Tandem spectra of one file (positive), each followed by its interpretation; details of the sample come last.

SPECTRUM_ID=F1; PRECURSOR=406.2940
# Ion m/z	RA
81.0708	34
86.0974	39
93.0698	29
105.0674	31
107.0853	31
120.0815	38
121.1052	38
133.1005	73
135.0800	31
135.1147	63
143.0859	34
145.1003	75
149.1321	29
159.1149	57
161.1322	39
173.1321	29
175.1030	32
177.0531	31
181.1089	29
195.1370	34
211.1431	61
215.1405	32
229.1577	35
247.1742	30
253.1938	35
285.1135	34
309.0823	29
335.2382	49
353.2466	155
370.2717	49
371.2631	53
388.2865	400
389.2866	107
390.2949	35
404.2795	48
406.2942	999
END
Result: Composition C24H40NO4+; not identified further. This scan alone may not settle the call. Elutes at 4.4 min.

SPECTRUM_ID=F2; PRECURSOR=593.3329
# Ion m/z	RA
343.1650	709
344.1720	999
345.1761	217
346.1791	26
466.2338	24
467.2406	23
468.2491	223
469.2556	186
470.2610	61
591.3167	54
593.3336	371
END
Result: Likely formula C33H44N4O6 ([M+H]+, ion C33H45N4O6+). Elutes at 4.5 min.
Candidates for C33H44N4O6 [M+H]+, with the chance of each: CCC1=C(C)C(Cc2[nH]c(C=C3N=C(CC4NC(=O)C(C)C4CC)C(C)=C3CCC(=O)O)c(CCC(=O)O)c2C)NC1=O (in silico) 0.16; something else 0.84
Peaks: 343.1650 C19H23N2O4+; 344.1720 C19H24N2O4+•; 468.2491 C26H34N3O5+; 593.3336 precursor

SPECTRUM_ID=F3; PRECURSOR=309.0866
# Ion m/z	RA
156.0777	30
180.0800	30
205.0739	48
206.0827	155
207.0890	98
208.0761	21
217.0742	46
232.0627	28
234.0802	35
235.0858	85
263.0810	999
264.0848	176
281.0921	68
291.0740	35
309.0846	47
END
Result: [M+H]+ of C17H12N2O4, probably Flazin, O=C(O)c1cc2c([nH]c3ccccc32)c(-c2ccc(CO)o2)n1. Class: Harmala alkaloids. Elutes at 4.5 min.
Candidates for C17H12N2O4 [M+H]+, with the chance of each: Flazin, O=C(O)c1cc2c([nH]c3ccccc32)c(-c2ccc(CO)o2)n1 0.81; something else 0.19
Peaks: 206.0827 C14H10N2+•; 235.0858 C15H11N2O+; 263.0810 C16H11N2O2+; 281.0921 C16H13N2O3+; 309.0846 precursor

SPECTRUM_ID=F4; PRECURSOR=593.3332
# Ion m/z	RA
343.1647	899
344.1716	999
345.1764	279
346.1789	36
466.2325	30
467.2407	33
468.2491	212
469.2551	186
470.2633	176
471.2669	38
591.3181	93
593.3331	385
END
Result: Likely formula C33H44N4O6 ([M+H]+, ion C33H45N4O6+). Elutes at 4.6 min.
Candidates for C33H44N4O6 [M+H]+, with the chance of each: CCC1=C(C)C(=O)NC1CC1=NC(=Cc2[nH]c(CC3NC(=O)C(CC)C3C)c(C)c2CCC(=O)O)C(CCC(=O)O)=C1C (in silico) 0.12; CCC=C(C)C(Cc1[nH]c(C=C2N=C(CC3NC(=O)C(C)=C3CC)C(C)=C2CCC(=O)O)c(CCC(=O)O)c1C)NC=O 0.04; something else 0.84
Peaks: 343.1647 C19H23N2O4+; 344.1716 C19H24N2O4+•; 468.2491 C26H34N3O5+; 469.2551 C26H35N3O5+•; 470.2633 C26H36N3O5+; 593.3331 precursor

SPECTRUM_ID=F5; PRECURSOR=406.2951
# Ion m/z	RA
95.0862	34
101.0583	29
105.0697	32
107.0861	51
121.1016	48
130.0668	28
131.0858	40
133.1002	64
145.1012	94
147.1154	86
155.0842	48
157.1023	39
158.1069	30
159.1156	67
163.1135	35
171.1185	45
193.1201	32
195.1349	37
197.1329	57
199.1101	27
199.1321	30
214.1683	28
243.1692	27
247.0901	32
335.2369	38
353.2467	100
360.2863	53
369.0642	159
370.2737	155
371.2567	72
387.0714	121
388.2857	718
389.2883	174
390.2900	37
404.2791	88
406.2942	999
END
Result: Composition C24H40NO4+; not identified further. This scan alone may not settle the call. Elutes at 4.6 min.
Peaks: 95.0862 C7H11+; 105.0697 C8H9+; 107.0861 C8H11+; 121.1016 C9H13+; 131.0858 C10H11+; 133.1002 C10H13+; 145.1012 C11H13+; 159.1156 C12H15+; 197.1329 C15H17+; 199.1321 C11H19O3+; 335.2369 C24H31O+; 353.2467 C24H33O2+; 370.2737 C24H36NO2+; 371.2567 C24H35O3+; 388.2857 C24H38NO3+; 406.2942 precursor

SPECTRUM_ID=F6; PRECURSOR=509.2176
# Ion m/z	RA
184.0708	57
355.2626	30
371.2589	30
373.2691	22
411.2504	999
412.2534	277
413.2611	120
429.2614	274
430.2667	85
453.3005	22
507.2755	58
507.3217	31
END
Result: Likely formula C24H38O8S ([M+Na]+, ion C24H38NaO8S+). Class: Steroids and steroid derivatives. This scan alone may not settle the call. Elutes at 4.9 min.
Peaks: 411.2504 C24H36NaO4+; 429.2614 C24H38NaO5+

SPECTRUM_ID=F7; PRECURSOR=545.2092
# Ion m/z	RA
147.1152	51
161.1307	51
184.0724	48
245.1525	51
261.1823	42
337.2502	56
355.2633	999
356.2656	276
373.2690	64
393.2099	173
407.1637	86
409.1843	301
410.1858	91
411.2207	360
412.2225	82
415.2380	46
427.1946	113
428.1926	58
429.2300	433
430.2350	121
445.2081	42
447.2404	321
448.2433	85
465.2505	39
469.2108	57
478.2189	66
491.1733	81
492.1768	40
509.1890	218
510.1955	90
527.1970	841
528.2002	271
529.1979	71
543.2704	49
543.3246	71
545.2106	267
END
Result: Losses from the precursor: H2O to 527.1970, 2 H2O to 509.1890. Ranked ion formulas (unconfirmed): C23H37N4O7S2+ 0.09. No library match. Elutes at 5.0 min.

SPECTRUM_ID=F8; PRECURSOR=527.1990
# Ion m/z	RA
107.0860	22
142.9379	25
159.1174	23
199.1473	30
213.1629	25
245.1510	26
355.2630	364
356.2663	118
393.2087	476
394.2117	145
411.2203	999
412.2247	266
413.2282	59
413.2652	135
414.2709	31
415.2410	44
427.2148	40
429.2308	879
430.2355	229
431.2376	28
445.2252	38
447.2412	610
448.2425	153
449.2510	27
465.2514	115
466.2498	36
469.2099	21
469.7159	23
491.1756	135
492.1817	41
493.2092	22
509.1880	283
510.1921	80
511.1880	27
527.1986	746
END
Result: Losses from the precursor: H2O to 509.1880, SO3 to 447.2412. No formula scored well. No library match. Elutes at 5.0 min.

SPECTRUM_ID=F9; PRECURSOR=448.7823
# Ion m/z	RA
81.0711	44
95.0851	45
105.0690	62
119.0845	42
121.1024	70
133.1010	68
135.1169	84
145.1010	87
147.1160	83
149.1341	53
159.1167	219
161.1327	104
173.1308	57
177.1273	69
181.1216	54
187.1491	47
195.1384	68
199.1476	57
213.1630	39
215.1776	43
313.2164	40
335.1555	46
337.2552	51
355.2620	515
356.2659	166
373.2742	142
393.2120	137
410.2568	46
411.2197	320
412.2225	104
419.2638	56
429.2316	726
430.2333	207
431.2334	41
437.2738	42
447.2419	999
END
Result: By mass alone: 161.1327 C12H17+, 159.1167 C12H15+, 147.1160 C11H15+, 145.1010 C11H13+, 135.1169 C10H15+, 133.1010 C10H13+, 105.0690 C8H9+. No formula scored well. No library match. Elutes at 5.2 min.

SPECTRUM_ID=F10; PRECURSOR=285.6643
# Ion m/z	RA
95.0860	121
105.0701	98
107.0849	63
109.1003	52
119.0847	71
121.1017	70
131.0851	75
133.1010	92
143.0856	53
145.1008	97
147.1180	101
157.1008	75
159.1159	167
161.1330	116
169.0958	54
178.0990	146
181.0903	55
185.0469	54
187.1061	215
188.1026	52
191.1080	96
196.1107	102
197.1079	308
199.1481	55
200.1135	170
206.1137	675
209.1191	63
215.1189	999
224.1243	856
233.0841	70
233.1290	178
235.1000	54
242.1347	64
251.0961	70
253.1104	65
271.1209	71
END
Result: No formula scored well. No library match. Elutes at 5.2 min.

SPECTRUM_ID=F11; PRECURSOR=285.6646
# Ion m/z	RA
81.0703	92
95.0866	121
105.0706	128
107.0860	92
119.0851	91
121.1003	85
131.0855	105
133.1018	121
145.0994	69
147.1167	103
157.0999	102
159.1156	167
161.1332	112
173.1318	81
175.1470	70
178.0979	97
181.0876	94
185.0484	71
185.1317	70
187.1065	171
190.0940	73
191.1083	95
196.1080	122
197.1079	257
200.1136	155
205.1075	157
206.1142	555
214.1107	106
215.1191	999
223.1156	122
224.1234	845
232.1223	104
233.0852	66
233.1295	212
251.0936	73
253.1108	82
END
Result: By mass alone: 81.0703 C6H9+. No formula scored well. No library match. Elutes at 5.3 min.

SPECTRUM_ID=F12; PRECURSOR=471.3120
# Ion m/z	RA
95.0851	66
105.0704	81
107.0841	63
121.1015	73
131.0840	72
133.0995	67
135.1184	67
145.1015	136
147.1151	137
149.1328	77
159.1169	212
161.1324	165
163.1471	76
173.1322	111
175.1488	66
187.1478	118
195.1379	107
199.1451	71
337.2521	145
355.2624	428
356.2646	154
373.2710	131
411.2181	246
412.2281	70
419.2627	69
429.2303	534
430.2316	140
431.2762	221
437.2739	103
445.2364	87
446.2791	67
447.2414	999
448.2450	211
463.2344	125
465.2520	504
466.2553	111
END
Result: Ion formula probably C29H43O5+. This scan alone may not settle the call. Some main peaks are unassigned, so the spectrum may be mixed. Elutes at 5.3 min.

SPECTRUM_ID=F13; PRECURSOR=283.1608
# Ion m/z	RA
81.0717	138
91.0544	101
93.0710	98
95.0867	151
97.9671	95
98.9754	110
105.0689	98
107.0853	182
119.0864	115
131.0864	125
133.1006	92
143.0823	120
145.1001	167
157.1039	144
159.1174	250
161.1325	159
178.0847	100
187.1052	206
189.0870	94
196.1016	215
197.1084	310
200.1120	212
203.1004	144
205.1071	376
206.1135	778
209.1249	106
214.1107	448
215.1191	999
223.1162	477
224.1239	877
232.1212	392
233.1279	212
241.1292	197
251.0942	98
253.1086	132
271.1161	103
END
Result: No formula scored well. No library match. Elutes at 5.3 min.

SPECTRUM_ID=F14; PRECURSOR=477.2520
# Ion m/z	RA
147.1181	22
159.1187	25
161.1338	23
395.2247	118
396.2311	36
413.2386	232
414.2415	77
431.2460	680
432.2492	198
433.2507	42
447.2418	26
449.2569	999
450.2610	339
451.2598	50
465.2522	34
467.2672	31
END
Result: Losses from the precursor: CO to 449.2569, CH2O2 to 431.2460. No formula scored well. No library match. Elutes at 5.8 min.

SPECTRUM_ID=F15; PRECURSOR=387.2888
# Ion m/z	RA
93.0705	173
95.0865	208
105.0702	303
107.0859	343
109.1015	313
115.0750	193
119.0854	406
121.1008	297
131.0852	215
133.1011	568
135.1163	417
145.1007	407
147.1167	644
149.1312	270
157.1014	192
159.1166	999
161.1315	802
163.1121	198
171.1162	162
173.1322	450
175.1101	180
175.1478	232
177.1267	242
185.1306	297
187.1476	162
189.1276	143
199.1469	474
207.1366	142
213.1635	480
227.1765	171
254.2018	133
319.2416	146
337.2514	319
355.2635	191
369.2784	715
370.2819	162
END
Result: [M+H-2H2O]+ of C25H42O5; probably COC(=O)CCC(C)C1CCC2C3C(O)C(O)C4CC(O)CCC4(C)C3CCC12C or a near isomer. Elutes at 5.9 min.
Candidates, with the chance of each: COC(=O)CCC(C)C1CCC2C3C(O)C(O)C4CC(O)CCC4(C)C3CCC12C as [M+H-2H2O]+ 0.23; COC(=O)CCC(C)C1CCC2C3C(O)CC4(O)CC(O)CCC4(C)C3CCC12C as [M+H-2H2O]+ 0.08; COC(=O)CCC(C)C1CCC2C3CC(=O)C4CC(O)CCC4(C)C3CCC12C as [M+H-H2O]+ 0.04; something else 0.65
Peaks: 93.0705 C7H9+; 105.0702 C8H9+; 107.0859 C8H11+; 109.1015 C8H13+; 115.0750 C6H11O2+; 119.0854 C9H11+; 121.1008 C9H13+; 131.0852 C10H11+; 133.1011 C10H13+; 135.1163 C10H15+; 145.1007 C11H13+; 147.1167 C11H15+; 157.1014 C12H13+; 159.1166 C12H15+; 161.1315 C12H17+; 163.1121 C11H15O+; 171.1162 C13H15+; 173.1322 C13H17+; 175.1478 C13H19+; 177.1267 C12H17O+; 187.1476 C14H19+; 189.1276 C13H17O+; 199.1469 C15H19+; 213.1635 C16H21+; 254.2018 C19H26+•; 319.2416 C24H31+; 337.2514 C24H33O+; 355.2635 C24H35O2+; 369.2784 C25H37O2+

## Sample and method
Organism or sample type: Mus musculus
Mass spectrometer: maXis
Preparation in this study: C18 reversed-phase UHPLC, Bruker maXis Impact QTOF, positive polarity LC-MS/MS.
Study design: Untargeted LC-MS/MS metabolomics of mouse samples from a study of type I and type II natural killer T cells in non-alcoholic steatohepatitis.
Sample: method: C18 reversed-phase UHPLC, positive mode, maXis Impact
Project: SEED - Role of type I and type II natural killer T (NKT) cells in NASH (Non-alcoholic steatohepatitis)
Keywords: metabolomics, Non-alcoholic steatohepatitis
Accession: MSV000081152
